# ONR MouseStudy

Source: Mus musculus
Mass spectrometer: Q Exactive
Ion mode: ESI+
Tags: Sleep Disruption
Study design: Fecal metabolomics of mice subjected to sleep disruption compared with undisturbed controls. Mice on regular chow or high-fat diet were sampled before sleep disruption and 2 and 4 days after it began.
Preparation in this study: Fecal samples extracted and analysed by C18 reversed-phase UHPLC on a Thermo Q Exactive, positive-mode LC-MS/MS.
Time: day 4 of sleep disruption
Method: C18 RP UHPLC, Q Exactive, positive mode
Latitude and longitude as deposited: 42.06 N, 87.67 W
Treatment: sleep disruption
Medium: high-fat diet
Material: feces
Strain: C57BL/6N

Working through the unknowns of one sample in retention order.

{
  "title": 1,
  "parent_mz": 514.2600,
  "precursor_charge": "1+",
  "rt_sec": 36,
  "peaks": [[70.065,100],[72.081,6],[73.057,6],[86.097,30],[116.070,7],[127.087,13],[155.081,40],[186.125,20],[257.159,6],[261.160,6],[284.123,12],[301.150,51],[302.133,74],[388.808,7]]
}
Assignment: Fragments with one fitting formula: 116.070 C5H10NO2+, 86.097 C5H12N+, 72.081 C4H10N+, 70.065 C4H8N+. Commonly read as 86.097 (leucine or isoleucine immonium), 70.065 (proline immonium), though other structures fit. No confident formula. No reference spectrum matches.

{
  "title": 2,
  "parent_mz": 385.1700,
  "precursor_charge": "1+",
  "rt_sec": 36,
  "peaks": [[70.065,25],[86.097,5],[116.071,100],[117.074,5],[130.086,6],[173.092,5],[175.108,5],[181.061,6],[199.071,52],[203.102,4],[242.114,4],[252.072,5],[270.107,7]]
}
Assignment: Ion C16H25N4O7+, likely [M+H]+ of C16H24N4O7; structure open. (p = 0.77).
Peak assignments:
m/z 70.065 C4H8N+
m/z 86.097 C5H12N+
m/z 116.071 C5H10NO2+
m/z 130.086 C6H12NO2+
m/z 173.092 C7H13N2O3+
m/z 175.108 C7H15N2O3+
m/z 181.061 C8H9N2O3+
m/z 199.071 C8H11N2O4+ loss of C8H14N2O3
m/z 203.102 C8H15N2O4+ loss of C8H10N2O3
m/z 270.107 C11H16N3O5+ loss of C5H9NO2

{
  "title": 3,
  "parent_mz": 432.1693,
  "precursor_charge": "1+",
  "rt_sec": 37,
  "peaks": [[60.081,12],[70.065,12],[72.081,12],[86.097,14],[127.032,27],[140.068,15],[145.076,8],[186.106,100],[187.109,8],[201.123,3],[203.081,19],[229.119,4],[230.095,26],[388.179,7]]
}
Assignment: Fragments with one fitting formula: 145.076 C9H9N2+, 86.097 C5H12N+, 72.081 C4H10N+, 70.065 C4H8N+, 60.081 C3H10N+. Formula candidates: C20H26N5O4S+ (93% of fragment height). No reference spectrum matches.

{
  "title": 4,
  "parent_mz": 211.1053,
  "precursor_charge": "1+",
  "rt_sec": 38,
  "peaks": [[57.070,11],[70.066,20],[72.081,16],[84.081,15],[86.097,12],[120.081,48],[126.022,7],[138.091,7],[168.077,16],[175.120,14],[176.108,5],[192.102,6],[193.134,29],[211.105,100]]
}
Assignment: Tentative composition C8H16N2NaO3+. Class: Carboxylic acids and derivatives. (p = 0.52).
Peak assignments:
m/z 57.070 C4H9+ loss of C4H7N2NaO3
m/z 70.066 C4H8N+ loss of C4H8NNaO3
m/z 72.081 C4H10N+ loss of C4H6NNaO3
m/z 84.081 C5H10N+ loss of C3H6NNaO3
m/z 86.097 C5H12N+ loss of C3H4NNaO3
m/z 120.081 C8H10N+ loss of H6NNaO3
m/z 138.091 C8H12NO+ loss of H4NNaO2
m/z 211.105 C8H16N2NaO3+ precursor
Structure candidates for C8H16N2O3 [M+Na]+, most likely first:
0.21 N-alpha-acetyllysine, CC(=O)NC(CCCCN)C(=O)O
0.79 none of these

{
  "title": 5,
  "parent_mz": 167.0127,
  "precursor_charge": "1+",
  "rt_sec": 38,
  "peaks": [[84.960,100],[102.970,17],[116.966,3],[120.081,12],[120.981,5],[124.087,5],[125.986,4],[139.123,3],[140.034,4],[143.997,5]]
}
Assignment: Probably not a sample metabolite as such: calcium adduct ion, CaC5H7N2O2+. (p = 0.86)

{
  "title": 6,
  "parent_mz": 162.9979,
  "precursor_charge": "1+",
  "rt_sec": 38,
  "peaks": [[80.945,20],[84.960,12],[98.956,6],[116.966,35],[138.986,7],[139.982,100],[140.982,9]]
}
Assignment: Reads as inorganic or metal-containing ion. (p = 0.80)

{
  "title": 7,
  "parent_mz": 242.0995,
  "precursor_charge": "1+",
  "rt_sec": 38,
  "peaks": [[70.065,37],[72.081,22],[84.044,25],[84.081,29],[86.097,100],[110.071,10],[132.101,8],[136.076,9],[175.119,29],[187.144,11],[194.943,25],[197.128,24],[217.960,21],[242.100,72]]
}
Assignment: [M+Na]+ of C9H17NO5; best candidate, uncertain: pantothenic acid, CC(C)(CO)C(O)C(=O)NCCC(=O)O. (p = 0.62).
Peak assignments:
m/z 70.065 C4H8N+ loss of C5H9NaO5
m/z 72.081 C4H10N+ loss of C5H7NaO5
m/z 84.044 C4H6NO+ loss of C5H11NaO4
m/z 84.081 C5H10N+ loss of C4H7NaO5
m/z 86.097 C5H12N+ loss of C4H5NaO5
m/z 132.101 C6H14NO2+ loss of C3H3NaO3
m/z 136.076 C8H10NO+ loss of CH7NaO4
m/z 242.100 C9H17NNaO5+ precursor
Structure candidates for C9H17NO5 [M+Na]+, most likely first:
0.62 pantothenic acid, CC(C)(CO)C(O)C(=O)NCCC(=O)O
0.04 CC(C)(CO)C(O)C(=O)OCCC(N)=O
0.03 3-[(2,4-dihydroxy-4-methylpentanoyl)amino]propanoic acid, CC(C)(O)CC(O)C(=O)NCCC(=O)O
0.31 none of these

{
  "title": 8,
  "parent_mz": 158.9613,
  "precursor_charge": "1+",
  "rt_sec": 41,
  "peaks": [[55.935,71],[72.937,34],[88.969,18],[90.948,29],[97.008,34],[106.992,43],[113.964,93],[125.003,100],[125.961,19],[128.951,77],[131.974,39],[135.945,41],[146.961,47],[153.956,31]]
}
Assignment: Reads as inorganic or metal-containing ion. (p = 0.80)
